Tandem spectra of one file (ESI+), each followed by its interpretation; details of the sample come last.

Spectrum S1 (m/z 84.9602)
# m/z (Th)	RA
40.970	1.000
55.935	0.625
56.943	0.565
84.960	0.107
Likely inorganic or metal-containing ion. Estimated probability 0.80.

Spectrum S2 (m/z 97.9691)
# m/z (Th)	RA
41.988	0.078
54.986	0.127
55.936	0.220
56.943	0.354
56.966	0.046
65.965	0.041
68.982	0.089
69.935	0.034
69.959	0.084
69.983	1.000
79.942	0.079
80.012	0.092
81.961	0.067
Likely inorganic or metal-containing ion. Estimated probability 0.80.

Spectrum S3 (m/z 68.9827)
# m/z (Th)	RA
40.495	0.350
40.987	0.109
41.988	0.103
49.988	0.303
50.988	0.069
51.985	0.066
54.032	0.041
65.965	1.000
Likely inorganic or metal-containing ion. Estimated probability 0.80.

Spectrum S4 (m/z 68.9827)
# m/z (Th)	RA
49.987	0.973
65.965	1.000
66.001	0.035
Likely inorganic or metal-containing ion. A better scan would help confirm this. Estimated probability 0.78.

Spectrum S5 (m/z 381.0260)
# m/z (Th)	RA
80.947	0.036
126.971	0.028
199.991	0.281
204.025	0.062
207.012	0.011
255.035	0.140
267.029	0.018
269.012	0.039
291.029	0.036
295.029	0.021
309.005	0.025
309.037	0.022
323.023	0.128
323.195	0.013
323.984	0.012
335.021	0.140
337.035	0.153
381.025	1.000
Best ion formula, uncertain: C14H10ClF4N2O4+. Estimated probability 0.65.
Peak formulas, by exact mass: 269.012: C11H7ClFN2O3+; 295.029: C10H10ClF2N2O4+ (C4F2 lost); 309.005: C11H6ClF4N2O2+ (C3H4O2 lost); 335.021: C13H8ClF4N2O2+ (CH2O2 lost); 337.035: C13H10ClF4N2O2+ (CO2 lost); 381.025: C14H10ClF4N2O4+ precursor
Chance of each structure for C14H9ClF4N2O4 [M+H]+: flufenpyr, Cc1c(C(F)(F)F)cnn(-c2cc(OCC(=O)O)c(Cl)cc2F)c1=O 20%; not listed 80%

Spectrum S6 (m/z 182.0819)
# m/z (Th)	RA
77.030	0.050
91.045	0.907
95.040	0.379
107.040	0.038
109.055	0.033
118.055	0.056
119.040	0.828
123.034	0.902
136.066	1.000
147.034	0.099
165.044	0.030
Composition C9H12NO3+; not identified further. Some main peaks are unassigned, so the spectrum may be mixed.

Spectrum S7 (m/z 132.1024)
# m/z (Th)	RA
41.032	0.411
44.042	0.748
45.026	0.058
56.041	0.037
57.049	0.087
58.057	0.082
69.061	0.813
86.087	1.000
Composition C6H14NO2+; not identified further. Some main peaks are unassigned, so the spectrum may be mixed.

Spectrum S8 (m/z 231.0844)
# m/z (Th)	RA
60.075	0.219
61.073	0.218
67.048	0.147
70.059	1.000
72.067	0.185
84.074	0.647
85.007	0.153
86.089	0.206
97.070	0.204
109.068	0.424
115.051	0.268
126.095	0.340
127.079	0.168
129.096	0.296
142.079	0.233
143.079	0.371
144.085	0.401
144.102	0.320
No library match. No confident formula.

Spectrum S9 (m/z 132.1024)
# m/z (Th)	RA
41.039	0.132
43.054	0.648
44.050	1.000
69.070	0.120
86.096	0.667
Tentatively Isoleucine, CCC(C)C(N)C(=O)O or a related isomer (C6H13NO2, [M+H]+). Likely class: Carboxylic acids and derivatives. Estimated probability 0.66.
Peak formulas, by exact mass: 41.039: C3H5+ (C3H9NO2 lost); 43.054: C3H7+ (C3H7NO2 lost); 44.050: C2H6N+ (C4H8O2 lost); 69.070: C5H9+ (CH5NO2 lost); 86.096: C5H12N+ (CH2O2 lost)
Chance of each structure for C6H13NO2 [M+H]+: Isoleucine, CCC(C)C(N)C(=O)O 66%; Leucine, CC(C)CC(N)C(=O)O 16%; not listed 18%

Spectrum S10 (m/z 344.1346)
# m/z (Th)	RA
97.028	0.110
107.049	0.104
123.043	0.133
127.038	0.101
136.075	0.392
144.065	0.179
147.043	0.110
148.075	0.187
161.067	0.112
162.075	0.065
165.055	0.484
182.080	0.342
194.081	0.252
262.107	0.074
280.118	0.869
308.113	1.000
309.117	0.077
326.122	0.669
[M+H]+ of C15H21NO8; probably N-Fructosyl tyrosine, O=C(O)C(Cc1ccc(O)cc1)NCC1(O)OC(CO)C(O)C1O or a near isomer. Likely class: Carboxylic acids and derivatives. Estimated probability 0.81.
Peak formulas, by exact mass: 97.028: C5H5O2+; 107.049: C7H7O+; 123.043: C7H7O2+; 127.038: C6H7O3+; 136.075: C8H10NO+; 144.065: C6H10NO3+; 147.043: C9H7O2+; 148.075: C9H10NO+; 165.055: C9H9O3+; 182.080: C9H12NO3+; 194.081: C10H12NO3+; 262.107: C14H16NO4+ (CH6O4 lost); 280.118: C14H18NO5+ (CH2O2 + H2O lost); 308.113: C15H18NO6+ (2 H2O lost); 326.122: C15H20NO7+ (H2O lost)
Chance of each structure for C15H21NO8 [M+H]+: N-(1-deoxy-fructopyranos-1-yl)-tyrosine betaine, O=C(O)C(Cc1ccc(O)cc1)NCC1(O)OCC(O)C(O)C1O 18%; N-Fructosyl tyrosine, O=C(O)C(Cc1ccc(O)cc1)NCC1(O)OC(CO)C(O)C1O 17%; O=C(O)C(Cc1ccc(O)cc1)NCC(=O)C(O)C(O)C(O)CO 3%; not listed 62%

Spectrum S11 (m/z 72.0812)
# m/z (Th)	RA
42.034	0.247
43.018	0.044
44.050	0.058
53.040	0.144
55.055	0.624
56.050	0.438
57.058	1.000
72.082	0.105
C4H10N+; most likely C4H9N as [M+H]+. No structure assigned. Estimated probability 0.97.
Peak formulas, by exact mass: 42.034: C2H4N+ (C2H6 lost); 44.050: C2H6N+ (C2H4 lost); 55.055: C4H7+ (NH3 lost); 56.050: C3H6N+ (CH4 lost); 72.082: C4H10N+ precursor

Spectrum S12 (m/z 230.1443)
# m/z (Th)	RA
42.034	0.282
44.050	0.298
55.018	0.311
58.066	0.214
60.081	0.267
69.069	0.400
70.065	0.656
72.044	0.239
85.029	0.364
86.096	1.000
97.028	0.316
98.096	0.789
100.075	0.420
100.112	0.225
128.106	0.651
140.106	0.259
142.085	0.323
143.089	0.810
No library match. No confident formula.

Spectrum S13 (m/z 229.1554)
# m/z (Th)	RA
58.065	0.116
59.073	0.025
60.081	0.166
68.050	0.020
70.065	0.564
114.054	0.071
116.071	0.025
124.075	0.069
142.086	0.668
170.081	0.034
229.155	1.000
[M]+ of C11H21N2O3, probably Tmap, CC(C(=O)N1CCCC1C(=O)[O-])[N+](C)(C)C. Likely class: Carboxylic acids and derivatives. Estimated probability 0.70.
Peak formulas, by exact mass: 58.065: C3H8N+; 60.081: C3H10N+ protonated trimethylamine; 70.065: C4H8N+ pyrrolinium (proline/pyrrolidine immonium); 114.054: C5H8NO2+; 124.075: C7H10NO+; 142.086: C7H12NO2+ (C4H9NO lost); 170.081: C8H12NO3+ (C3H9N lost); 229.155: C11H21N2O3+ precursor
Chance of each structure for C11H20N2O3 [M]+: Tmap, CC(C(=O)N1CCCC1C(=O)[O-])[N+](C)(C)C 70%; not listed 30%

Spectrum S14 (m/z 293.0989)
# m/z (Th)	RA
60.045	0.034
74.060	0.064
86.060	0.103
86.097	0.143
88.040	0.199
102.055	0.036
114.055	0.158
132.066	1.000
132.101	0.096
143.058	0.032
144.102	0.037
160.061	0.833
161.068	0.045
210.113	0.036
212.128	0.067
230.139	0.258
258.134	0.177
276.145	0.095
[M+H]+ of C10H16N2O8, probably EDTA, O=C(O)CN(CCN(CC(=O)O)CC(=O)O)CC(=O)O. Likely class: Carboxylic acids and derivatives. Estimated probability 0.85.
Peak formulas, by exact mass: 74.060: C3H8NO+; 86.060: C4H8NO+; 86.097: C5H12N+; 88.040: C3H6NO2+; 114.055: C5H8NO2+; 132.066: C5H10NO3+; 132.101: C6H14NO2+; 160.061: C6H10NO4+
Chance of each structure for C10H16N2O8 [M+H]+: EDTA, O=C(O)CN(CCN(CC(=O)O)CC(=O)O)CC(=O)O 85%; not listed 15%

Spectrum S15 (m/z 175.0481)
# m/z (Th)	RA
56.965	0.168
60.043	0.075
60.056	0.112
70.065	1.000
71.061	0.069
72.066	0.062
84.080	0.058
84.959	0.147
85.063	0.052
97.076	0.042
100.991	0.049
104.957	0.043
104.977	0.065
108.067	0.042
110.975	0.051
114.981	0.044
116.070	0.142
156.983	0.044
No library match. No confident formula.

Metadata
Sample origin: Homo sapiens
Acquired on: 6545 Q-TOF LC/MS
Study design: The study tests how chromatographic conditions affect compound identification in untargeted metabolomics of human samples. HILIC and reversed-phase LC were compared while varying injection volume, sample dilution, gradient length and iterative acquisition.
Sample: dose: 30 uL injection
Title: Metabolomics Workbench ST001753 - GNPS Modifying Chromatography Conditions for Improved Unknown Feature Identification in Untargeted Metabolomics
Keywords: GNPS
Accession: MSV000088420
